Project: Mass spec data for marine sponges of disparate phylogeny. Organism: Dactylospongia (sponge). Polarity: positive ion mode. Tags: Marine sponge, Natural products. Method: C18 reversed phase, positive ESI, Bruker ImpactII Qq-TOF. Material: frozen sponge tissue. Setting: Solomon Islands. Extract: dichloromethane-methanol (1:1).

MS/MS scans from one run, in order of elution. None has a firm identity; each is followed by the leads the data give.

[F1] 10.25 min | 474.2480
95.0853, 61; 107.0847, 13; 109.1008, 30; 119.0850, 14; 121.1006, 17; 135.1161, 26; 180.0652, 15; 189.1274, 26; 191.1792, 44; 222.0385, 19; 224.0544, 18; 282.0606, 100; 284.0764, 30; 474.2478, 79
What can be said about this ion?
By mass alone: 119.0850 C9H11+, 109.1008 C8H13+, 95.0853 C7H11+. Ranked ion formulas (unconfirmed): C26H36NO7+ (93% of fragment height).

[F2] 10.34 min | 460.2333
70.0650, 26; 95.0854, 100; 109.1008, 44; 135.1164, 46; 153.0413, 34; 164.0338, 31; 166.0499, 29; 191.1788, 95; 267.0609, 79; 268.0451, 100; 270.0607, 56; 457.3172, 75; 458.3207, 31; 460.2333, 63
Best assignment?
By mass alone: 109.1008 C8H13+, 95.0854 C7H11+, 70.0650 C4H8N+.

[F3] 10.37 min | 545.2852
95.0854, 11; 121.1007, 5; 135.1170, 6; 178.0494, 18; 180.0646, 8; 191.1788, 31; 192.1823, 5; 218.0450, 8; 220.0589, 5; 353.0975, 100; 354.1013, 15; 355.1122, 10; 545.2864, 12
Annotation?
By mass alone: 95.0854 C7H11+.

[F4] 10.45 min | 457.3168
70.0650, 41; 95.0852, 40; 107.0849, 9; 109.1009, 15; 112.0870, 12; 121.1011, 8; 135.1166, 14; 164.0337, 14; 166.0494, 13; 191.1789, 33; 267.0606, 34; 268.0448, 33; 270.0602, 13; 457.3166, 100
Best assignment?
By mass alone: 109.1009 C8H13+, 95.0852 C7H11+, 70.0650 C4H8N+.

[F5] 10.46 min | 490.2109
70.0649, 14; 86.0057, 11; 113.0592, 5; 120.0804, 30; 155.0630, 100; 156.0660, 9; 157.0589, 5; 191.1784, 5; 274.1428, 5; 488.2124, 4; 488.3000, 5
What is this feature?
By mass alone: 120.0804 C8H10N+, 70.0649 C4H8N+.

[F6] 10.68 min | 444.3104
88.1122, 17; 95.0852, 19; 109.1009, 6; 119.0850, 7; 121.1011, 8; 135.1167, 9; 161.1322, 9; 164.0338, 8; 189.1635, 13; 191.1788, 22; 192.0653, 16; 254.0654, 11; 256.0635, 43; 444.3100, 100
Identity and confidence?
By mass alone: 161.1322 C12H17+, 119.0850 C9H11+, 109.1009 C8H13+, 95.0852 C7H11+, 88.1122 C5H14N+.

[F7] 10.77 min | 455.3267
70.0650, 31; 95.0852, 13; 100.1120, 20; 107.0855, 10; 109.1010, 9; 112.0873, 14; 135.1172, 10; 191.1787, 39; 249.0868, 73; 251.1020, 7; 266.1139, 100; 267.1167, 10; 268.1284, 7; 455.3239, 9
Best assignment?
By mass alone: 109.1010 C8H13+, 107.0855 C8H11+, 100.1120 C6H14N+, 95.0852 C7H11+, 70.0650 C4H8N+.

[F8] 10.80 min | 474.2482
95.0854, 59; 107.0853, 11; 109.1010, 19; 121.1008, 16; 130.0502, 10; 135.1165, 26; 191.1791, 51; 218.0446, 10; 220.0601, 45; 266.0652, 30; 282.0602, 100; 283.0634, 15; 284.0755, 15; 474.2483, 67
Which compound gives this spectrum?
By mass alone: 130.0502 C5H8NO3+, 109.1010 C8H13+, 107.0853 C8H11+, 95.0854 C7H11+. Ranked ion formulas (unconfirmed): C26H36NO7+ (89% of fragment height).

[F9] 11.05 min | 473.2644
95.0856, 28 (C7H11+); 109.1010, 11 (C8H13+); 116.0701, 7 (C5H10NO2+); 121.1010, 8; 135.1165, 12; 151.1476, 7 (C11H19+); 164.0336, 22 (C8H6NO3+); 166.0495, 22 (C8H8NO3+); 180.0654, 8 (C9H10NO3+); 191.1792, 38; 281.0765, 100 (C12H13N2O6+ (C14H24 lost)); 282.0781, 13; 283.0911, 18 (C12H15N2O6+ (C14H22 lost)); 473.2667, 11 (precursor)
Annotation?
Likely formula C26H36N2O6 ([M+H]+, ion C26H37N2O6+).

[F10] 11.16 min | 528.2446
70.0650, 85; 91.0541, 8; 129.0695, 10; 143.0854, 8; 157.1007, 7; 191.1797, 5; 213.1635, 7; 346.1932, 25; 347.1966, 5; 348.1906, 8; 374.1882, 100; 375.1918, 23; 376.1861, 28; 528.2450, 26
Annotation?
By mass alone: 157.1007 C12H13+, 143.0854 C11H11+, 129.0695 C10H9+, 91.0541 C7H7+, 70.0650 C4H8N+.

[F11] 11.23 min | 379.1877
123.1162, 3 (C9H15+); 189.0154, 29 (C8H6NaO4+ (C14H22 lost)); 379.1874, 100 (precursor)
Identity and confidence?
Tentative composition C22H28NaO4+.

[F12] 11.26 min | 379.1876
189.0154, 24 (C8H6NaO4+ (C14H22 lost)); 190.0192, 4; 191.1789, 4; 379.1873, 100 (precursor)
What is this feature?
Likely formula C22H28O4 ([M+Na]+, ion C22H28NaO4+). This ion alone may not settle the call.

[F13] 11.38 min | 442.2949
95.0855, 50 (C7H11+); 109.1010, 21 (C8H13+); 121.1013, 16; 135.1166, 25; 153.0422, 15; 164.0340, 15 (C8H6NO3+); 180.1015, 12 (C10H14NO2+); 191.1791, 43; 192.0650, 12 (C10H10NO3+); 210.0394, 20; 210.0759, 16 (C10H12NO4+); 254.0655, 100; 256.0811, 42; 440.3165, 11
What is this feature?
Tentative composition C27H40NO4+. This ion alone may not settle the call.

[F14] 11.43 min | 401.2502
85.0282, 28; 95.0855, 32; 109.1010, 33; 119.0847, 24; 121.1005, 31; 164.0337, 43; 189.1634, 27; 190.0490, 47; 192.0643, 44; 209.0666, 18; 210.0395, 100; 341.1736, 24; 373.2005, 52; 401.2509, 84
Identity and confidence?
By mass alone: 109.1010 C8H13+, 95.0855 C7H11+, 85.0282 C4H5O2+.

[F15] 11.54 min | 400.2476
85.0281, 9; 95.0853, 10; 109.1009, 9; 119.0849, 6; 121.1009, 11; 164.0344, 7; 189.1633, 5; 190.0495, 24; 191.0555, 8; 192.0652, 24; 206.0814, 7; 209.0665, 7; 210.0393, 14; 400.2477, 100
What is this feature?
By mass alone: 109.1009 C8H13+, 95.0853 C7H11+, 85.0281 C4H5O2+. Ranked ion formulas (unconfirmed): C17H39NO7P+ (100% of fragment height).

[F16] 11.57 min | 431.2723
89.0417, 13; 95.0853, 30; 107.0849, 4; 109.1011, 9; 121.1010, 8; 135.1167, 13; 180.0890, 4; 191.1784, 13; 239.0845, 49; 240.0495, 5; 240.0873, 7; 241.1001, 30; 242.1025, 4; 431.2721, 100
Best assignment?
By mass alone: 109.1011 C8H13+, 95.0853 C7H11+. Ranked ion formulas (unconfirmed): C25H39N2O2S+ (79% of fragment height).

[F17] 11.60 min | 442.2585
95.0853, 26 (C7H11+); 109.1010, 9 (C8H13+); 114.0546, 6 (C5H8NO2+); 121.1007, 7; 135.1166, 11; 191.1789, 22; 206.0808, 55 (C11H12NO3+); 207.0847, 6; 222.0757, 6 (C11H12NO4+); 250.0708, 78 (C12H12NO5+ (C14H24 lost)); 251.0750, 11; 252.0859, 11 (C12H14NO5+ (C14H22 lost)); 440.3156, 9; 442.2581, 100 (precursor)
Best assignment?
Likely formula C26H35NO5 ([M+H]+, ion C26H36NO5+).
Possible structures for C26H35NO5 [M+H]+ (probability): CC1=CCCC2C1(C)CCC(C)C2(C)CC1=C(O)C(=O)C=C(N2CCCC2C(=O)O)C1=O (in silico): 19% | other: 81%

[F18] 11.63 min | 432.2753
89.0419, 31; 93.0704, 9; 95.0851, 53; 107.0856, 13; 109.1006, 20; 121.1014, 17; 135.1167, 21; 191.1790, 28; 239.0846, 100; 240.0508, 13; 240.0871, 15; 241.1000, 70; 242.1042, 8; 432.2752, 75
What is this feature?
By mass alone: 107.0856 C8H11+, 95.0851 C7H11+, 93.0704 C7H9+.

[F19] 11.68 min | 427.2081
85.0287, 4 (C4H5O2+); 89.0415, 3; 95.0854, 4 (C7H11+); 99.0437, 48 (C5H7O2+); 237.0366, 74 (C9H10NaO6+ (C14H22 lost)); 238.0402, 7; 239.0839, 7; 241.1005, 4; 291.1887, 5; 327.1657, 10; 329.1624, 5; 425.2013, 15; 427.2078, 100
Best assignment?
Likely formula C23H32O6 ([M+Na]+, ion C23H32NaO6+). This ion alone may not settle the call.

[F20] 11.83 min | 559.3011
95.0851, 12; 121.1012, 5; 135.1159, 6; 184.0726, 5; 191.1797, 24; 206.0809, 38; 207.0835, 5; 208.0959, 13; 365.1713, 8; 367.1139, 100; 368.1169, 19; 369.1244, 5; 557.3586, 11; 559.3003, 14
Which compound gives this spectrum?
By mass alone: 95.0851 C7H11+.

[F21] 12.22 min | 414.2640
95.0854, 6 (C7H11+); 109.1008, 6 (C8H13+); 121.1012, 8; 123.0438, 6 (C7H7O2+); 204.0650, 96 (C11H10NO3+); 205.0688, 12; 206.0806, 21 (C11H12NO3+); 414.2632, 100 (precursor)
What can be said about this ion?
Tentative composition C25H36NO4+.

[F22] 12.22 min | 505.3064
95.0852, 25 (C7H11+); 105.0695, 13 (C8H9+); 109.1010, 7 (C8H13+); 121.1014, 8; 135.1165, 12; 191.1788, 11; 224.0780, 6; 313.1178, 69 (C17H17N2O4+ (C14H24 lost)); 314.1205, 12; 315.1329, 23 (C17H19N2O4+ (C14H22 lost)); 502.3340, 13; 505.3050, 100 (precursor)
Best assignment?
Tentative composition C31H41N2O4+.

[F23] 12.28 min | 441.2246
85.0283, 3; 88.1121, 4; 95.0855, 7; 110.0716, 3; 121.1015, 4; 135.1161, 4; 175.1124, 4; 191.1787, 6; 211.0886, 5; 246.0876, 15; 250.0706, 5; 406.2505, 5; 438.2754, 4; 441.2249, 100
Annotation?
By mass alone: 95.0855 C7H11+, 88.1121 C5H14N+, 85.0283 C4H5O2+.

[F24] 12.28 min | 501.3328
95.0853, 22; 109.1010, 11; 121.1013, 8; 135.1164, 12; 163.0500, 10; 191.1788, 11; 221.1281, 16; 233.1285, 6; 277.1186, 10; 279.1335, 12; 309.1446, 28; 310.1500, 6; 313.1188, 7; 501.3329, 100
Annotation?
By mass alone: 109.1010 C8H13+, 95.0853 C7H11+. Ranked ion formulas (unconfirmed): C29H45N2O5+ (95% of fragment height).

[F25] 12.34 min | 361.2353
95.0853, 16 (C7H11+); 109.1008, 11 (C8H13+); 116.0704, 7; 123.0438, 8 (C7H7O2+); 135.1167, 7; 141.0544, 11 (C7H9O3+); 155.0340, 13 (C7H7O4+); 169.0493, 100 (C8H9O4+ (C14H24 lost)); 170.0563, 47; 191.1793, 44; 192.1824, 7; 197.0809, 7 (C10H13O4+ (C12H20 lost)); 341.2112, 20; 359.2218, 14
Which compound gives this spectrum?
Likely formula C22H32O4 ([M+H]+, ion C22H33O4+).

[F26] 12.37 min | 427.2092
95.0856, 16 (C7H11+); 121.1009, 8; 177.1633, 21 (C13H21+); 191.1778, 11; 200.0341, 7; 232.0603, 7; 237.0362, 38 (C9H10NaO6+ (C14H22 lost)); 238.0707, 13; 378.2059, 8; 427.2080, 100 (precursor)
Best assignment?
Tentative composition C23H32NaO6+. This ion alone may not settle the call.

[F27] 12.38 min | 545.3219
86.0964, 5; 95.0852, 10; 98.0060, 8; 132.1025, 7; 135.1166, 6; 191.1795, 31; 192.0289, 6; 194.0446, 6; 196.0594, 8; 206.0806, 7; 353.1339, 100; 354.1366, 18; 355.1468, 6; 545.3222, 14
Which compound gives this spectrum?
By mass alone: 132.1025 C6H14NO2+, 95.0852 C7H11+, 86.0964 C5H12N+.

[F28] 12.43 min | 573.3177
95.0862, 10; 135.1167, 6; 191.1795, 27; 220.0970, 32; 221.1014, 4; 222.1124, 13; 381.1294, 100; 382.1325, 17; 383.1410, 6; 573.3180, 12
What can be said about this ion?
By mass alone: 95.0862 C7H11+.

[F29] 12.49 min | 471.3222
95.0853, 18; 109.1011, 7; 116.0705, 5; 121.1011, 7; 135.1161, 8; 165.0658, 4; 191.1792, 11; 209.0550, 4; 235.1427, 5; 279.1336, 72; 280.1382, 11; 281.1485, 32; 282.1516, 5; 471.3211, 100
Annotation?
By mass alone: 116.0705 C5H10NO2+, 109.1011 C8H13+, 95.0853 C7H11+. Ranked ion formulas (unconfirmed): C28H43N2O4+ (89% of fragment height).
